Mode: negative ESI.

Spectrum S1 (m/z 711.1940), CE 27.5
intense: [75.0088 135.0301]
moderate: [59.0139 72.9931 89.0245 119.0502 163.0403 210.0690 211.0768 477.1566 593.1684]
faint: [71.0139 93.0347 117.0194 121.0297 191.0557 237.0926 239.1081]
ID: Ranked ion formulas (unconfirmed): C35H35O16- (score 0.63, explains 98%). If right, neutral C35H36O16, [M-H]-. If C35H35O16-: peaks explained: 593.1684 C31H29O12-, 477.1566 C27H25O8-, 211.0768 C14H11O2-, 163.0403 C9H7O3-, 135.0301 C4H7O5-, 119.0502 C8H7O-, 93.0347 C6H5O-, 89.0245 C3H5O3-, 75.0088 C2H3O3-, 72.9931 C2HO3-, 71.0139 C3H3O2-, 59.0139 C2H3O2-. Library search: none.

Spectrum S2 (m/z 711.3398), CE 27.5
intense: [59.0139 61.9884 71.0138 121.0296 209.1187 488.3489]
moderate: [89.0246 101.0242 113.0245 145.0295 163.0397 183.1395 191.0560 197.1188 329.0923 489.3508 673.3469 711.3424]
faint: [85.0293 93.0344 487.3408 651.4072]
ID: Low-mass fragments fit 113.0245 C5H5O3-, 101.0242 C4H5O3-, 89.0246 C3H5O3-, 71.0138 C3H3O2-, 59.0139 C2H3O2-. No formula scored well. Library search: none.

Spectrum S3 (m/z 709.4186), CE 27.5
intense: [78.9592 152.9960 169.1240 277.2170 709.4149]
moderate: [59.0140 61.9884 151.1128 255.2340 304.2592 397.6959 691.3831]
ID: Low-mass fragments fit 169.1240 C10H17O2-, 151.1128 C10H15O-, 59.0140 C2H3O2-. No formula scored well. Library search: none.

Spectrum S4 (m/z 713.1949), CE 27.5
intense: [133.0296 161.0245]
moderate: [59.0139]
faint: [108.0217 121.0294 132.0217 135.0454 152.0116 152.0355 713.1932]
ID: C31H37O19-; most likely C31H38O19 as [M-H]-. No structure assigned. Likely class: Carboxylic acids and derivatives.
Assigned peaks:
- 713.1932 = C31H37O19- (precursor)
- 161.0245 = C9H5O3-
- 133.0296 = C8H5O2-
- 59.0139 = C2H3O2-

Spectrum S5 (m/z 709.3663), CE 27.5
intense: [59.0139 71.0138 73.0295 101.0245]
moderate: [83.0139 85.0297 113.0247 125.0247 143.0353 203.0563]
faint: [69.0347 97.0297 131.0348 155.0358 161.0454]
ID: Ranked ion formulas (unconfirmed): C33H57O16- (score 0.69, explains 100%). If C33H57O16-: main product ions: 203.0563 C8H11O6-, 161.0454 C6H9O5-, 155.0358 C7H7O4-, 143.0353 C6H7O4-, 125.0247 C6H5O3-, 113.0247 C5H5O3-, 101.0245 C4H5O3-, 85.0297 C4H5O2-, 83.0139 C4H3O2-, 73.0295 C3H5O2-, 71.0138 C3H3O2-, 59.0139 C2H3O2-. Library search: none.

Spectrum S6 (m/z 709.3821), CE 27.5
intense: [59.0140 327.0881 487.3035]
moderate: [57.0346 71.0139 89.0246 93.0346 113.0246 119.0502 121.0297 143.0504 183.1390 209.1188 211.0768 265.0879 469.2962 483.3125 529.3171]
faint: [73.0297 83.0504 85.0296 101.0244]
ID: Low-mass fragments fit 113.0246 C5H5O3-, 93.0346 C6H5O-, 89.0246 C3H5O3-, 71.0139 C3H3O2-, 59.0140 C2H3O2-, 57.0346 C3H5O-. Ranked ion formulas (unconfirmed): C38H53N4O9- (score 0.10, explains 100%). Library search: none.

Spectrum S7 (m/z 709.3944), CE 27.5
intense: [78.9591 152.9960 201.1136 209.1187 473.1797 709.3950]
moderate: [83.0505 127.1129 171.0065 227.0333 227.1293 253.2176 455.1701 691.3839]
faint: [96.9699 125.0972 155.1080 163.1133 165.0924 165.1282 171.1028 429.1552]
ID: Best ion formula, uncertain: C34H62O13P-.
Assigned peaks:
- 709.3950 = C34H62O13P- (precursor)
- 691.3839 = C34H60O12P-
- 473.1797 = C18H34O12P-
- 455.1701 = C18H32O11P-
- 253.2176 = C16H29O2-
- 227.1293 = C12H19O4-
- 227.0333 = C6H12O7P-
- 209.1187 = C12H17O3-
- 201.1136 = C10H17O4-
- 171.0065 = C3H8O6P-
- 163.1133 = C11H15O-
- 152.9960 = C3H6O5P-
- 127.1129 = C8H15O-
- 125.0972 = C8H13O-
- 83.0505 = C5H7O-
- 78.9591 = O3P-

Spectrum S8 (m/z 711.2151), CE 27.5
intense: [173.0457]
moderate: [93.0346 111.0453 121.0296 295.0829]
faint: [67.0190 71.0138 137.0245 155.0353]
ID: Best ion formula, uncertain: C32H39O18-.
Assigned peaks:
- 295.0829 = C14H15O7-
- 173.0457 = C7H9O5-
- 155.0353 = C7H7O4-
- 137.0245 = C7H5O3-
- 121.0296 = C7H5O2-
- 111.0453 = C6H7O2-
- 93.0346 = C6H5O-

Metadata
Species named by the depositors: Prunus persica
Mass spectrometer: Q Exactive
Dataset: Reference metabolome of Prunus persica, several tissues, redundant spectra removed
